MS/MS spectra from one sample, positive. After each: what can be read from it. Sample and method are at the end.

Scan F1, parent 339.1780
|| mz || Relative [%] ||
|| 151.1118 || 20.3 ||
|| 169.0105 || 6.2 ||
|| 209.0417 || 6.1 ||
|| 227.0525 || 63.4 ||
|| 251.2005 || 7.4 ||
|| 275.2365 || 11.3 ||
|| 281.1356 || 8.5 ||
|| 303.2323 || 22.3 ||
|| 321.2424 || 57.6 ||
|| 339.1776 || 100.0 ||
Likely formula C16H28O6 ([M+Na]+, ion C16H28NaO6+). This ion alone may not settle the call. Estimated probability 0.79. tR 4.5 min.
Peak assignments: 339.1776 = C16H28NaO6+ precursor | 281.1356 = C13H22NaO5+ | 227.0525 = C8H12NaO6+ | 209.0417 = C8H10NaO5+ | 169.0105 = C5H6NaO5+ | 151.1118 = C10H15O+

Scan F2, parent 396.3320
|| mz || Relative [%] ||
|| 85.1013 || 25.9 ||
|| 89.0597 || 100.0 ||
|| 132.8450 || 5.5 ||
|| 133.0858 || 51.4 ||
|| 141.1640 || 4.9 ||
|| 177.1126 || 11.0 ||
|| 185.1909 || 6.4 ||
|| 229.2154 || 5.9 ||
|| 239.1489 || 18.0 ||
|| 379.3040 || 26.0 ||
Tentatively 2-[2-[2-[2-(2-decoxyethoxy)ethoxy]ethoxy]ethoxy]ethanol, CCCCCCCCCCOCCOCCOCCOCCOCCO or a related isomer (C20H42O6, [M+NH4]+). Class: Organooxygen compounds. Estimated probability 0.51. tR 5.0 min.
Peak assignments: 379.3040 = C20H43O6+ | 239.1489 = C10H23O6+ | 177.1126 = C8H17O4+ | 141.1640 = C10H21+ | 133.0858 = C6H13O3+ | 89.0597 = C4H9O2+ | 85.1013 = C6H13+
Chance of each structure for C20H42O6 [M+NH4]+: 2-[2-[2-[2-(2-decoxyethoxy)ethoxy]ethoxy]ethoxy]ethanol, CCCCCCCCCCOCCOCCOCCOCCOCCO: 0.51 | CCCCC(C)CCCCOCCOCCOCCOCCOCCO: 0.06 | CCCCCCC(C)CCOCCOCCOCCOCCOCCO: 0.05 | CC(C)CCCCCCCOCCOCCOCCOCCOCCO: 0.04 | CCCCCC(C)CCCOCCOCCOCCOCCOCCO: 0.04 | none of these: 0.30

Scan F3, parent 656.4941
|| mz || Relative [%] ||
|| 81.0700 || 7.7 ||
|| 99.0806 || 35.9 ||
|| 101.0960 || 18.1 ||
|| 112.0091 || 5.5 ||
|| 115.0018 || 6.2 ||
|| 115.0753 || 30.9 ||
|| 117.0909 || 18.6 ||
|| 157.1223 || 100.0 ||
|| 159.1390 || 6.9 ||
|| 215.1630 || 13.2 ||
Likely formula C33H66O11 ([M+NH4]+, ion C33H70NO11+). Class: Organooxygen compounds. Estimated probability 0.86. tR 5.2 min.
Peak assignments: 215.1630 = C12H23O3+ | 157.1223 = C9H17O2+ | 117.0909 = C6H13O2+ | 115.0753 = C6H11O2+ | 115.0018 = C4H3O4+ | 101.0960 = C6H13O+ | 99.0806 = C6H11O+ | 81.0700 = C6H9+
Chance of each structure for C33H66O11 [M+NH4]+: C=CCOCC(C)OCC(C)OCC(C)OCC(C)OCC(C)OCC(C)OCC(C)OCC(C)OCC(C)OCC(C)O (in silico): 0.15 | C=CCOC(C)COC(C)COC(C)COC(C)COC(C)COC(C)COC(C)COC(C)COC(C)COC(C)CO (in silico): 0.05 | none of these: 0.80

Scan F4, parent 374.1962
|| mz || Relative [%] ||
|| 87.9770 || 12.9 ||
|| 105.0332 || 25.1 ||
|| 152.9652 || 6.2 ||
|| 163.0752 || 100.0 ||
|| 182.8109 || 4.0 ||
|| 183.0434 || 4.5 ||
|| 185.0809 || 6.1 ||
Tentative composition C21H28NO5+. Estimated probability 0.81. tR 5.2 min.
Peak assignments: 185.0809 = C9H13O4+ | 183.0434 = C12H7O2+ | 163.0752 = C10H11O2+ | 105.0332 = C7H5O+
Chance of each structure for C21H24O5 [M+NH4]+: CC(COC(C)C(C)OC(=O)c1ccccc1)OC(=O)c1ccccc1 (in silico): 0.12 | none of these: 0.88

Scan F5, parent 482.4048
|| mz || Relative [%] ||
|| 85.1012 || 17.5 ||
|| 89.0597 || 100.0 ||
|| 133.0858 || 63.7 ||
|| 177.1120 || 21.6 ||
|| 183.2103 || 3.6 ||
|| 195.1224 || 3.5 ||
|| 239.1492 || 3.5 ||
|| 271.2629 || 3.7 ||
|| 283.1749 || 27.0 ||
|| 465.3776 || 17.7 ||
Likely formula C25H52O7 ([M+NH4]+, ion C25H56NO7+). Class: Organooxygen compounds. Estimated probability 0.86. tR 6.1 min.
Peak assignments: 465.3776 = C25H53O7+ | 283.1749 = C12H27O7+ | 85.1012 = C6H13+
Chance of each structure for C25H52O7 [M+NH4]+: CCCCCCCCCCCCCOCCOCCOCCOCCOCCOCCO: 0.27 | CCCCCCCCCCCC(C)OCCOCCOCCOCCOCCOCCO (in silico): 0.08 | none of these: 0.65

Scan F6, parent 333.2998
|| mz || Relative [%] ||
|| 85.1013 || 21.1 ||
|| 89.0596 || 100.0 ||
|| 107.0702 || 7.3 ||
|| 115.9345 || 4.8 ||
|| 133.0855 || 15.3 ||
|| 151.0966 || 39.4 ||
Tentatively 2-[2-(2-tridecoxyethoxy)ethoxy]ethanol, CCCCCCCCCCCCCOCCOCCOCCO or a related isomer (C19H40O4, [M+H]+). Class: Organooxygen compounds. Estimated probability 0.62. tR 6.2 min.
Peak assignments: 151.0966 = C6H15O4+ | 107.0702 = C4H11O3+ | 85.1013 = C6H13+
Chance of each structure for C19H40O4 [M+H]+: 2-[2-(2-tridecoxyethoxy)ethoxy]ethanol, CCCCCCCCCCCCCOCCOCCOCCO: 0.62 | 2-[2-[2-(11-methyldodecoxy)ethoxy]ethoxy]ethanol, CC(C)CCCCCCCCCCOCCOCCOCCO: 0.04 | none of these: 0.34

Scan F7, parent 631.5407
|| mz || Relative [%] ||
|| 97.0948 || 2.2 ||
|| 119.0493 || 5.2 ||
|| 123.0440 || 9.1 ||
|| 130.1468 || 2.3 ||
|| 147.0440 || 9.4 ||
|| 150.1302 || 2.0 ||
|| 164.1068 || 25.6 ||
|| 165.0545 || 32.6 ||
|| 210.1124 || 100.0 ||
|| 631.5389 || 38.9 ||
Fragments with one fitting formula: 164.1068 C10H14NO+, 123.0440 C7H7O2+. Formula: undetermined. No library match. tR 7.4 min.

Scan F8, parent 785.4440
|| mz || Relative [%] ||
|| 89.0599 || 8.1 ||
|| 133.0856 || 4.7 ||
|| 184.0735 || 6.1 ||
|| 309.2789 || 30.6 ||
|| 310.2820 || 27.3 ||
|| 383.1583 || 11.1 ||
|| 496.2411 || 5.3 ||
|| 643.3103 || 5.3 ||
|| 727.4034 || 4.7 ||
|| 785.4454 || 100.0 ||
Likely formula C43H62N4O8 ([M+Na]+, ion C43H62N4NaO8+). This ion alone may not settle the call. Estimated probability 0.78. tR 7.4 min.
Peak assignments: 785.4454 = C43H62N4NaO8+ precursor | 643.3103 = C34H44N4NaO7+ | 496.2411 = C25H35N3NaO6+ | 310.2820 = C16H37N3NaO+ | 309.2789 = C20H37O2+ | 184.0735 = C10H11NNaO+

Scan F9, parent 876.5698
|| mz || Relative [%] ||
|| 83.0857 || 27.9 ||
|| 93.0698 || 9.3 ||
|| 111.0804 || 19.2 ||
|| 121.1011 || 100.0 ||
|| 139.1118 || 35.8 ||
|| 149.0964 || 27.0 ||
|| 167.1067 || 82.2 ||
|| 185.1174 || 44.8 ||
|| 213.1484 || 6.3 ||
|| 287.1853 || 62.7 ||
Tentative composition C45H82NO15+. Estimated probability 0.82. tR 7.8 min.
Peak assignments: 287.1853 = C15H27O5+ | 213.1484 = C12H21O3+ | 185.1174 = C10H17O3+ | 167.1067 = C10H15O2+ | 149.0964 = C10H13O+ | 139.1118 = C9H15O+ | 121.1011 = C9H13+ | 111.0804 = C7H11O+ | 93.0698 = C7H9+ | 83.0857 = C6H11+

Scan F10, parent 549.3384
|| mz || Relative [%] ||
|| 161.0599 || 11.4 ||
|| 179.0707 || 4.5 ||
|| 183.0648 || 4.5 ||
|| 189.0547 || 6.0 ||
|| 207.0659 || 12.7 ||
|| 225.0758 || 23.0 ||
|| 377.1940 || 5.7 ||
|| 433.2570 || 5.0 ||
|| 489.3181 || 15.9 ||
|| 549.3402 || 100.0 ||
Mass differences fit C2H4O2 to 489.3181. Formula: undetermined. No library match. tR 8.5 min.

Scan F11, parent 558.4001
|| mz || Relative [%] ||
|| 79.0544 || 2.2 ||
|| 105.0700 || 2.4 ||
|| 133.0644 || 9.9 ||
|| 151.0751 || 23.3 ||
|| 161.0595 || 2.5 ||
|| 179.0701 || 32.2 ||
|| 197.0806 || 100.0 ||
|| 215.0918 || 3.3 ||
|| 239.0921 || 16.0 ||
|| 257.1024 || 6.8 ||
Likely formula C30H52O8 ([M+NH4]+, ion C30H56NO8+). Estimated probability 0.85. tR 8.8 min.
Peak assignments: 257.1024 = C12H17O6+ | 239.0921 = C12H15O5+ | 197.0806 = C10H13O4+ | 179.0701 = C10H11O3+ | 151.0751 = C9H11O2+ | 133.0644 = C9H9O+

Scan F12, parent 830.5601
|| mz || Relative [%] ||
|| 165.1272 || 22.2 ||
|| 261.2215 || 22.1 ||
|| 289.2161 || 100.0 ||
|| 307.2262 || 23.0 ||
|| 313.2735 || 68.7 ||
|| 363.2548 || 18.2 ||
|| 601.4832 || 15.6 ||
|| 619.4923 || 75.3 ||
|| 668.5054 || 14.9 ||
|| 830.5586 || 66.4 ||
Mass differences fit C6H10O5 to 668.5054. Fragments with one fitting formula: 165.1272 C11H17O+. Formula: undetermined. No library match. tR 8.9 min.

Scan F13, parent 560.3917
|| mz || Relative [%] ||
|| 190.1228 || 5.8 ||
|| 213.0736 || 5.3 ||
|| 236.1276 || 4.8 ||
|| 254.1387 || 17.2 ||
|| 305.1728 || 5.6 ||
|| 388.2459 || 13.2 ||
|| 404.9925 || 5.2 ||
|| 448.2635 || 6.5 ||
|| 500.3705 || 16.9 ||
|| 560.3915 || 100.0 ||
Tentative composition C31H55NNaO6+. Estimated probability 0.66. tR 9.0 min.
Peak assignments: 560.3915 = C31H55NNaO6+ precursor | 500.3705 = C29H51NNaO4+ | 388.2459 = C21H35NNaO4+ | 305.1728 = C16H26NaO4+ | 254.1387 = C13H20NO4+ | 236.1276 = C13H18NO3+ | 213.0736 = C8H14NaO5+ | 190.1228 = C12H16NO+

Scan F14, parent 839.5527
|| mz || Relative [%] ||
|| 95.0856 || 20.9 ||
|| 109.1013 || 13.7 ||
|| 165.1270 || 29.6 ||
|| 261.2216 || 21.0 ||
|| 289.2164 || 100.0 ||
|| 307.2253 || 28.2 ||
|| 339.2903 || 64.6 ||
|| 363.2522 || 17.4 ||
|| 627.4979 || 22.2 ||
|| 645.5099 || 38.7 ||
Fragments with one fitting formula: 165.1270 C11H17O+, 109.1013 C8H13+, 95.0856 C7H11+. Formula: undetermined. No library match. tR 9.0 min.

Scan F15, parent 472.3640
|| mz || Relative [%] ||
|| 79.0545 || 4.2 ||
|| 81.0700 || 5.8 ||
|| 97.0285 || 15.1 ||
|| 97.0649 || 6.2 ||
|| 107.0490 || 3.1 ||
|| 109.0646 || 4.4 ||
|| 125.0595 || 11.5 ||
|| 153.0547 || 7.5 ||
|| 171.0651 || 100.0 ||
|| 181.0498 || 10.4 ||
Likely formula C26H46O6 ([M+NH4]+, ion C26H50NO6+). Estimated probability 0.88. tR 9.0 min.
Peak assignments: 181.0498 = C9H9O4+ | 171.0651 = C8H11O4+ | 153.0547 = C8H9O3+ | 125.0595 = C7H9O2+ | 109.0646 = C7H9O+ | 97.0649 = C6H9O+ | 97.0285 = C5H5O2+ | 81.0700 = C6H9+ | 79.0545 = C6H7+

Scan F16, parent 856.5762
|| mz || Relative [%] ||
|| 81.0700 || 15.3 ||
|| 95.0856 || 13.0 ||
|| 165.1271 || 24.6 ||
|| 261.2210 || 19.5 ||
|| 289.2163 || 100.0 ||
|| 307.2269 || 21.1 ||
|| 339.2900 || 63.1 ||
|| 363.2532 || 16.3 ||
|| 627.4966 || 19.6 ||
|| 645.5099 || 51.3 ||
Fragments with one fitting formula: 165.1271 C11H17O+, 95.0856 C7H11+, 81.0700 C6H9+. Formula: undetermined. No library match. tR 9.0 min.

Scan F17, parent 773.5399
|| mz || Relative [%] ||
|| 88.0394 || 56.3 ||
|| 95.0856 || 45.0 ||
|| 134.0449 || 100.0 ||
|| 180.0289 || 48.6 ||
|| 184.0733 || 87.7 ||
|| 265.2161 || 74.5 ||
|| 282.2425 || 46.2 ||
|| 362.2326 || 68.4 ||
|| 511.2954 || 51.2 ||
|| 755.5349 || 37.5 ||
Fragments with one fitting formula: 95.0856 C7H11+, 88.0394 C3H6NO2+. Formula: undetermined. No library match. tR 9.1 min.

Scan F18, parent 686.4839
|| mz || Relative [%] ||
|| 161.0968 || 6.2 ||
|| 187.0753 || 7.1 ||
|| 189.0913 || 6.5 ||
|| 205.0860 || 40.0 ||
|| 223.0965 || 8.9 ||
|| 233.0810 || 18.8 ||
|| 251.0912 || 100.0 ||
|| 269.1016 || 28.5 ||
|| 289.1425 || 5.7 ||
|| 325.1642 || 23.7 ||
Likely formula C37H64O10 ([M+NH4]+, ion C37H68NO10+). Estimated probability 0.72. tR 9.7 min.
Peak assignments: 325.1642 = C17H25O6+ | 289.1425 = C17H21O4+ | 269.1016 = C13H17O6+ | 251.0912 = C13H15O5+ | 233.0810 = C13H13O4+ | 223.0965 = C12H15O4+ | 205.0860 = C12H13O3+ | 189.0913 = C12H13O2+ | 187.0753 = C12H11O2+ | 161.0968 = C11H13O+

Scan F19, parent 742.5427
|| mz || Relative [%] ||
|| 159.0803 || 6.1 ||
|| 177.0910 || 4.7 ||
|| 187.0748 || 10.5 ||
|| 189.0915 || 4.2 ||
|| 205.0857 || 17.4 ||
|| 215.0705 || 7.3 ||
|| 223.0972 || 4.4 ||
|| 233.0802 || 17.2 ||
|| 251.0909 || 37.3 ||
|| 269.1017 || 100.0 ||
Tentative formulas, best first: C39H77NNaO10+ 0.54. If right, neutral C39H77NO10, [M+Na]+. If C39H77NNaO10+: peaks explained: 269.1017 C13H17O6+, 251.0909 C13H15O5+, 233.0802 C13H13O4+, 223.0972 C12H15O4+, 215.0705 C13H11O3+, 205.0857 C12H13O3+, 189.0915 C12H13O2+, 187.0748 C12H11O2+, 177.0910 C11H13O2+, 159.0803 C11H11O+. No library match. tR 10.7 min.

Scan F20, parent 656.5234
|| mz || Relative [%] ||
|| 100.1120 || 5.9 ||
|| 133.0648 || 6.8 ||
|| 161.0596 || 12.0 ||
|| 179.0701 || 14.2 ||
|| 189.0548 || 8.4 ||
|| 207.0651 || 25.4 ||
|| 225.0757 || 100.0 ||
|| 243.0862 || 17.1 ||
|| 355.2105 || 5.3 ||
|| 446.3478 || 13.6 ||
Tentative composition C39H71NNaO5+. This ion alone may not settle the call. Estimated probability 0.69. tR 10.9 min.
Peak assignments: 225.0757 = C11H13O5+ | 207.0651 = C11H11O4+ | 189.0548 = C11H9O3+ | 179.0701 = C10H11O3+ | 161.0596 = C10H9O2+ | 133.0648 = C9H9O+ | 100.1120 = C6H14N+

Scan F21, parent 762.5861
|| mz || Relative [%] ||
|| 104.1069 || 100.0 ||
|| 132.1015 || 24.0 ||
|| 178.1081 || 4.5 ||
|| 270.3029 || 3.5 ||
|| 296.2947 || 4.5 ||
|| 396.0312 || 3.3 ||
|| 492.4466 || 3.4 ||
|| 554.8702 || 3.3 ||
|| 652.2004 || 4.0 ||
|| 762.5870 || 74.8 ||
Fragments with one fitting formula: 132.1015 C6H14NO2+, 104.1069 C5H14NO+. Commonly read as 104.1069 (choline), though other structures fit. Formula: undetermined. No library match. tR 11.0 min.

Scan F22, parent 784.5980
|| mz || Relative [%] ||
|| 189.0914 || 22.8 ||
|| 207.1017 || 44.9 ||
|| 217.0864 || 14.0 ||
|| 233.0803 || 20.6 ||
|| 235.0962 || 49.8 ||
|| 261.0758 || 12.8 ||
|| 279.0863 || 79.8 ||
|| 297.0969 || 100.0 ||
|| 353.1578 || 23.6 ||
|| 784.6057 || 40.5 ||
Formula: undetermined. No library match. tR 11.4 min.

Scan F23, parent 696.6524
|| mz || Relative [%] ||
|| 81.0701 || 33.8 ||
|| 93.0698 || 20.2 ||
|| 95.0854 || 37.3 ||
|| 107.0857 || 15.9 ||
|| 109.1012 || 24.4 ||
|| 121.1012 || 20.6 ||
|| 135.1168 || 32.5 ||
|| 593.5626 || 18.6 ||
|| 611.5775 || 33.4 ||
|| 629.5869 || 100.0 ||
Likely formula C43H82O5 ([M+NH4]+, ion C43H86NO5+). Estimated probability 0.77. tR 12.1 min.
Peak assignments: 629.5869 = C42H77O3+ | 611.5775 = C42H75O2+ | 135.1168 = C10H15+ | 121.1012 = C9H13+ | 109.1012 = C8H13+ | 107.0857 = C8H11+ | 95.0854 = C7H11+ | 93.0698 = C7H9+ | 81.0701 = C6H9+

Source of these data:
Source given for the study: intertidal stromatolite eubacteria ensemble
Mass spectrometer: Q Exactive
Preparation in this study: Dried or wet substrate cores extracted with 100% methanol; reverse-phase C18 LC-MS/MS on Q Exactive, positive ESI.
This injection: time: day 1; setting: Middle of pool; method: C18 reverse phase, positive ESI, Q Exactive; material: stromatolite substrate core; core depth: bottom; extract: methanol (100%)
Data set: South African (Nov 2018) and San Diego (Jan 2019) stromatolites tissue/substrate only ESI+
